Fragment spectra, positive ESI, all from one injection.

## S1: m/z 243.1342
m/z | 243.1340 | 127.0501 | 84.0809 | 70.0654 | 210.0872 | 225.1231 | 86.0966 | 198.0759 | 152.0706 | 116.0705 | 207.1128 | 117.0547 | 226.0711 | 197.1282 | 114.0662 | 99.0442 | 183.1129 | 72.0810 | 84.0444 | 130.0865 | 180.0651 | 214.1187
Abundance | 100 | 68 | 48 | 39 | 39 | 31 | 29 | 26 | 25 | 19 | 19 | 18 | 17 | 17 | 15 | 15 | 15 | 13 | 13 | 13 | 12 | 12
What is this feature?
Likely formula C11H18N2O4 ([M+H]+, ion C11H19N2O4+). Confidence 0.78. RT = 32 s.
Peak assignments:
- 70.0654 = C4H8N+
- 72.0810 = C4H10N+
- 84.0444 = C4H6NO+
- 84.0809 = C5H10N+
- 86.0966 = C5H12N+
- 99.0442 = C5H7O2+
- 116.0705 = C5H10NO2+
- 117.0547 = C5H9O3+
- 127.0501 = C5H7N2O2+
- 130.0865 = C6H12NO2+
- 152.0706 = C8H10NO2+ loss of C3H9NO2
- 180.0651 = C9H10NO3+ loss of C2H9NO
- 183.1129 = C9H15N2O2+ loss of C2H4O2
- 197.1282 = C10H17N2O2+ loss of CH2O2
- 198.0759 = C9H12NO4+ loss of C2H7N
- 207.1128 = C11H15N2O2+ loss of 2 H2O
- 210.0872 = C11H14O4+•
- 225.1231 = C11H17N2O3+ loss of H2O
- 243.1340 = C11H19N2O4+ (precursor)

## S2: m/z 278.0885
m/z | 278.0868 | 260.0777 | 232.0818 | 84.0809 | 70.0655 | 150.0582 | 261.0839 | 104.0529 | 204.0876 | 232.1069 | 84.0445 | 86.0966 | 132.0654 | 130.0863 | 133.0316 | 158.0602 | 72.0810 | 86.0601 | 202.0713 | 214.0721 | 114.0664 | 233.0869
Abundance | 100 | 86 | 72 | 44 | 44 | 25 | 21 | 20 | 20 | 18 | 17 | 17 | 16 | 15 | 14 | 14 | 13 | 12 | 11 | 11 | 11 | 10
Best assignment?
Losses from the precursor: H2O to 260.0777, CH2O2 + H2O to 214.0721, C2H2O3 to 204.0876. By mass alone: 132.0654 C5H10NO3+, 86.0966 C5H12N+, 86.0601 C4H8NO+, 84.0809 C5H10N+, 84.0445 C4H6NO+, 72.0810 C4H10N+, 70.0655 C4H8N+. Possible markers: 86.0966 (leucine or isoleucine immonium), 84.0809 (lysine or pipecolate immonium), 84.0445 (glutamate or glutamine fragment). Formula candidates: C10H16NO8+ (score 0.38, explains 78%); C11H20NO3S2+ (score 0.08, explains 92%). RT = 30 s

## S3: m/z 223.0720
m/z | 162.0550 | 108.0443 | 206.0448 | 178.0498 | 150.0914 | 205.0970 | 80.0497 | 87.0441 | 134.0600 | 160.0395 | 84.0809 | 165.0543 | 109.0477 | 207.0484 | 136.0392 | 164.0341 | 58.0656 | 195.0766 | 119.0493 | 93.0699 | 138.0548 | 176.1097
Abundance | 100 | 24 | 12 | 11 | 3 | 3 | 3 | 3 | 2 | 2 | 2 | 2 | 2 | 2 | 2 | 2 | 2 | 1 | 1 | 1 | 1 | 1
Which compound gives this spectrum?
Likely formula C10H10N2O4 ([M+H]+, ion C10H11N2O4+). Confidence 0.73. RT = 29 s.
Peak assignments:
- 108.0443 = C6H6NO+
- 162.0550 = C9H8NO2+ loss of CH3NO2
- 178.0498 = C9H8NO3+ loss of CH3NO
- 206.0448 = C10H8NO4+ loss of NH3

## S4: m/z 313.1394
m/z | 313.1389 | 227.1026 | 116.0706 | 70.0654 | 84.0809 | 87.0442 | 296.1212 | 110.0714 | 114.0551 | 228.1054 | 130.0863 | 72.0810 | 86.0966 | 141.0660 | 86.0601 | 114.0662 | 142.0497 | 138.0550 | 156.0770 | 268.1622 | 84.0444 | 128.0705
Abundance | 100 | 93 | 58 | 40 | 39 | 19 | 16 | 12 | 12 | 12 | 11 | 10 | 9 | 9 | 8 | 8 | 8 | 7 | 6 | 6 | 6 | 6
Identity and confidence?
Tentative composition C14H21N2O6+. The call may need more than this one scan. Confidence 0.56. RT = 31 s.
Peak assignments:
- 70.0654 = C4H8N+
- 72.0810 = C4H10N+
- 84.0444 = C4H6NO+
- 84.0809 = C5H10N+
- 86.0601 = C4H8NO+
- 86.0966 = C5H12N+
- 87.0442 = C4H7O2+
- 114.0551 = C5H8NO2+
- 116.0706 = C5H10NO2+
- 128.0705 = C6H10NO2+
- 130.0863 = C6H12NO2+
- 138.0550 = C7H8NO2+
- 141.0660 = C6H9N2O2+
- 142.0497 = C6H8NO3+
- 227.1026 = C10H15N2O4+ loss of C4H6O2
- 313.1389 = C14H21N2O6+ (precursor)

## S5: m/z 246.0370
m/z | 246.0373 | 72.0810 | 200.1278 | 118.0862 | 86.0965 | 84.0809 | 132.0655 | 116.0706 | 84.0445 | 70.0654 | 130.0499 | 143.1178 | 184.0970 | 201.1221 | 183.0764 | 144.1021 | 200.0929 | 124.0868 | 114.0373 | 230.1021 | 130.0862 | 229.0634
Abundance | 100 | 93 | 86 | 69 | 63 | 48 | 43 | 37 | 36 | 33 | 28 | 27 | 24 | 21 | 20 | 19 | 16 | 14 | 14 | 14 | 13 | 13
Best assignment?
Ion formula C10H9NNaO5+; adduct and structure open. This ion alone may not settle the call. Some main peaks are unassigned, so the spectrum may be mixed. RT = 31 s

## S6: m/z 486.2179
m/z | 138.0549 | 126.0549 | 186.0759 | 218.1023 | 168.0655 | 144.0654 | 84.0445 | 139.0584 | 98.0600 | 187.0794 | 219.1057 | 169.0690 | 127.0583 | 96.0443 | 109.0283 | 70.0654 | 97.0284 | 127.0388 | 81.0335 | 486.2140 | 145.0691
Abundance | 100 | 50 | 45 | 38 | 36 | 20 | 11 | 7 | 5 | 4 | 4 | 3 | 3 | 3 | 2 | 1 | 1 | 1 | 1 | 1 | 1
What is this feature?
Tentative composition C19H36NO13+. Confidence 0.59. RT = 30 s.
Peak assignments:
- 84.0445 = C4H6NO+
- 98.0600 = C5H8NO+
- 126.0549 = C6H8NO2+
- 138.0549 = C7H8NO2+
- 144.0654 = C6H10NO3+
- 168.0655 = C8H10NO3+
- 186.0759 = C8H12NO4+
- 218.1023 = C9H16NO5+
- 486.2140 = C19H36NO13+ (precursor)

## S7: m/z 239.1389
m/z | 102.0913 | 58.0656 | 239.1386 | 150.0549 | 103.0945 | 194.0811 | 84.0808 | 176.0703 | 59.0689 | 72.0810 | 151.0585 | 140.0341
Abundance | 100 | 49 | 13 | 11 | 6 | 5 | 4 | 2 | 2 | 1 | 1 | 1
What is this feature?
Likely formula C12H18N2O3 ([M+H]+, ion C12H19N2O3+). Confidence 0.89. RT = 29 s.
Peak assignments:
- 58.0656 = C3H8N+
- 102.0913 = C5H12NO+
- 150.0549 = C8H8NO2+ loss of C4H11NO
- 194.0811 = C10H12NO3+ loss of C2H7N
- 239.1386 = C12H19N2O3+ (precursor)
Candidates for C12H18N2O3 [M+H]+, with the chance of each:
- 1-(1,3-benzodioxol-5-ylamino)-3-(dimethylamino)propan-2-ol, CN(C)CC(O)CNc1ccc2c(c1)OCO2: 0.18
- not listed: 0.82

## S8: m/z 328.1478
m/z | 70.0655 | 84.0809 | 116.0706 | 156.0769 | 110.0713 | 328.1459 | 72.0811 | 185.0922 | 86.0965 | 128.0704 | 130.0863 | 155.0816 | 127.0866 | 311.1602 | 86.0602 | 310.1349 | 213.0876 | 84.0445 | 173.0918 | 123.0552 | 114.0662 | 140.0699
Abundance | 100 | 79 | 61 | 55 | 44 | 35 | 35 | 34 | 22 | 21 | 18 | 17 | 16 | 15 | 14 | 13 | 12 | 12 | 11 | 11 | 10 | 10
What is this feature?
Tentative composition C12H23N3NaO6+. This ion alone may not settle the call. Confidence 0.69. RT = 30 s.
Peak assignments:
- 70.0655 = C4H8N+
- 72.0811 = C4H10N+
- 84.0445 = C4H6NO+
- 84.0809 = C5H10N+
- 86.0602 = C4H8NO+
- 86.0965 = C5H12N+
- 110.0713 = C5H8N3+
- 114.0662 = C4H8N3O+
- 116.0706 = C5H10NO2+
- 123.0552 = C6H7N2O+
- 127.0866 = C6H11N2O+
- 128.0704 = C6H10NO2+
- 130.0863 = C6H12NO2+
- 140.0699 = C7H10NO2+
- 155.0816 = C7H11N2O2+
- 156.0769 = C6H10N3O2+
- 173.0918 = C7H13N2O3+
- 185.0922 = C8H13N2O3+
- 213.0876 = C9H13N2O4+
- 328.1459 = C12H23N3NaO6+ (precursor)

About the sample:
Source: Mus musculus
Acquired on: Q Exactive
Preparation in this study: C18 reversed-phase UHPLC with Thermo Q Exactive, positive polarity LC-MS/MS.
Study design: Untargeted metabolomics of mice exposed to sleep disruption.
Strain: C57BL/6N
Treatment: sleep disruption (group not specified)
Method: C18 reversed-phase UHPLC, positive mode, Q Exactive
Dataset: ONR MouseStudy
Tags: Sleep disruption
